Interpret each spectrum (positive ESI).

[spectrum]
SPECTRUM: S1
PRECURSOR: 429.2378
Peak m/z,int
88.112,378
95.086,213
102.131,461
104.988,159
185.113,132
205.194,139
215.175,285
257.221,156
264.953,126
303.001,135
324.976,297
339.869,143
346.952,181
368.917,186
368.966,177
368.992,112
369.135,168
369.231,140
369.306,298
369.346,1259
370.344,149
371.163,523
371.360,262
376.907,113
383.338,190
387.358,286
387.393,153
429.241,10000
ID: Small ions: 95.086 C7H11+, 88.112 C5H14N+. Retention 11.2 min.

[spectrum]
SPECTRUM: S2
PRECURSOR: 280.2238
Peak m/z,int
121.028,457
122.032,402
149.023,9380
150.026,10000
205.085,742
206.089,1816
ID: Ion formula C15H31NNaO2+; adduct and structure open. This ion alone may not settle the call. Much of the strong signal is not assigned to this ion. Retention 1.3 min.

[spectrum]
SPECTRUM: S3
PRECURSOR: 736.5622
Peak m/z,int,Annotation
264.269,57,C18H34N+
294.280,122,C19H36NO+
469.805,118,
516.513,584,
517.514,89,
534.523,726,
535.527,55,
551.515,64,C37H68NaO+
645.030,62,
696.457,229,
697.470,72,
707.022,627,
707.528,162,
734.213,66,
736.560,10000,C41H80NNaO6P+ precursor
ID: Ion formula probably C41H80NNaO6P+. This ion alone may not settle the call. Retention 6.2 min.

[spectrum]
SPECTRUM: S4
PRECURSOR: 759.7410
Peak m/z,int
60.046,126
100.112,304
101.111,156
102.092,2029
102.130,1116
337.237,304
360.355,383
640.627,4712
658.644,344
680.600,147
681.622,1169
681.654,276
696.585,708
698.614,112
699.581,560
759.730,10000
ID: Small ions: 102.092 C5H12NO+, 100.112 C6H14N+. Retention 9.3 min.

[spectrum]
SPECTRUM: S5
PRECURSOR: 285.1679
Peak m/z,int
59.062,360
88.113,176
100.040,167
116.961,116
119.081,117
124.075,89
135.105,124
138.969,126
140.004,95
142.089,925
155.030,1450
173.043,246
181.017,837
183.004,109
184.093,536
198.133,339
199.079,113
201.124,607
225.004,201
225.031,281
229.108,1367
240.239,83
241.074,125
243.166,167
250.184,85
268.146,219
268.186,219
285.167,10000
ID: Small ions: 119.081 C4H11N2O2+, 88.113 C5H14N+. Retention 3.2 min.

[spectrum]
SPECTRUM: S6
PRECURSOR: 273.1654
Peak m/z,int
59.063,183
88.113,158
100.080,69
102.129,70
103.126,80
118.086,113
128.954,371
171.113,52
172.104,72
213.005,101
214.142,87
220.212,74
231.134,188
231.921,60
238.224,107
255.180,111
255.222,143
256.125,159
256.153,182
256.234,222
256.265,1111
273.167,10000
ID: Small ions: 88.113 C5H14N+. Retention 8.9 min.

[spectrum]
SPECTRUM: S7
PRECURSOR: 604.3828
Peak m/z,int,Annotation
87.045,107,
121.062,112,
163.073,157,
177.126,1031,C12H17O+
207.102,1410,C12H15O3+
219.138,83,
263.163,3010,C16H23O3+
441.314,244,C32H41O+
475.230,1214,C26H35O8+
531.267,75,
531.305,686,
587.383,145,
602.479,249,
604.383,10000,C34H54NO8+ precursor
ID: [M+NH4]+ of C34H50O8, probably Cc1cc(CCC(=O)OCCOCCOCCOC(=O)CCc2cc(C)c(O)c(C(C)(C)C)c2)cc(C(C)(C)C)c1O. Retention 10.5 min.
Chance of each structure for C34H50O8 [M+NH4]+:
  Cc1cc(CCC(=O)OCCOCCOCCOC(=O)CCc2cc(C)c(O)c(C(C)(C)C)c2)cc(C(C)(C)C)c1O (0.79)
  Cc1cc(O)c(C(C)(C)C)cc1CCC(=O)OCCOCCOCCOC(=O)CCc1cc(C(C)(C)C)c(O)cc1C (0.05)
  not listed (0.16)

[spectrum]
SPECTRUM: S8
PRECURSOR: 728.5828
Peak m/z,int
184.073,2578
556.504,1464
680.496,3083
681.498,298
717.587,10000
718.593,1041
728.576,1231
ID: Ion formula probably C42H80NO8+. The selected precursor is its M+2 isotope peak. Retention 6.2 min.

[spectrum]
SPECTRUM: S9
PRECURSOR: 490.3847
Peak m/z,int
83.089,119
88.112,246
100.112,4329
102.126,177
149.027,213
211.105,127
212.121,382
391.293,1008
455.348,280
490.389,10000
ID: Small ions: 100.112 C6H14N+, 88.112 C5H14N+. Retention 9.5 min.

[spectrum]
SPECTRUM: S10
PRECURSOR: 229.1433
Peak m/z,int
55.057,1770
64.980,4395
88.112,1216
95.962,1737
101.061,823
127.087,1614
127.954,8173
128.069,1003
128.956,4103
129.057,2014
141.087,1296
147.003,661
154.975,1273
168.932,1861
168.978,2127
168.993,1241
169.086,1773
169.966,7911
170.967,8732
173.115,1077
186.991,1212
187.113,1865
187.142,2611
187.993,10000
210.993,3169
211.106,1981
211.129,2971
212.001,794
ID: Small ions: 88.112 C5H14N+. Retention 12.3 min.

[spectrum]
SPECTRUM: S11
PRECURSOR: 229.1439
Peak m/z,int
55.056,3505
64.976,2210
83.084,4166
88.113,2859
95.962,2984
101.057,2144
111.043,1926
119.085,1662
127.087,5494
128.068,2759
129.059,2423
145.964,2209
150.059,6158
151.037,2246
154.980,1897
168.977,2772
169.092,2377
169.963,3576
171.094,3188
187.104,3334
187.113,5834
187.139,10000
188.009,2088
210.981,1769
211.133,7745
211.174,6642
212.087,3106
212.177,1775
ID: Mass differences fit H2O to 211.133. Small ions: 88.113 C5H14N+. Retention 7.0 min.

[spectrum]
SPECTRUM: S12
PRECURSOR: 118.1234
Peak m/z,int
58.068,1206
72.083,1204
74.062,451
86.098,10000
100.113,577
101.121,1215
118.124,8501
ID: Mass differences fit CH4O to 86.098, C2H6O to 72.083. Retention 0.4 min.

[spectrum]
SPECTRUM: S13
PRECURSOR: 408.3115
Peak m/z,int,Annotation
71.088,287,
113.132,388,
149.023,10000,C8H5O3+
167.034,1508,C8H7O4+
261.151,422,
279.160,1169,C16H23O4+
391.285,7407,C24H39O4+ loss of NH3
ID: Ion C24H42NO4+, likely [M+NH4]+ of C24H38O4; structure open. Retention 6.5 min.
Chance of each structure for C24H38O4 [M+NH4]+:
  Bis(2-ethylhexyl) terephthalate, CCCCC(CC)COC(=O)c1ccc(C(=O)OCC(CC)CCCC)cc1 (0.30)
  bis(2-ethylhexyl) benzene-1,3-dicarboxylate, CCCCC(CC)COC(=O)c1cccc(C(=O)OCC(CC)CCCC)c1 (0.09)
  dioctyl benzene-1,4-dicarboxylate, CCCCCCCCOC(=O)c1ccc(C(=O)OCCCCCCCC)cc1 (0.06)
  bis(6-methylheptyl) benzene-1,3-dicarboxylate, CC(C)CCCCCOC(=O)c1cccc(C(=O)OCCCCCC(C)C)c1 (0.04)
  dioctyl benzene-1,3-dicarboxylate, CCCCCCCCOC(=O)c1cccc(C(=O)OCCCCCCCC)c1 (0.04)
  not listed (0.47)

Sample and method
Organism: Mus musculus
Study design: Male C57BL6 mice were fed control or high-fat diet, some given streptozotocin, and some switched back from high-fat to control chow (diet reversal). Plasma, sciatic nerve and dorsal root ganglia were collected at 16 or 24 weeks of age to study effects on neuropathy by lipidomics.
Sample: material: lipid standards; strain: C57BL/6; run type: standard
Title: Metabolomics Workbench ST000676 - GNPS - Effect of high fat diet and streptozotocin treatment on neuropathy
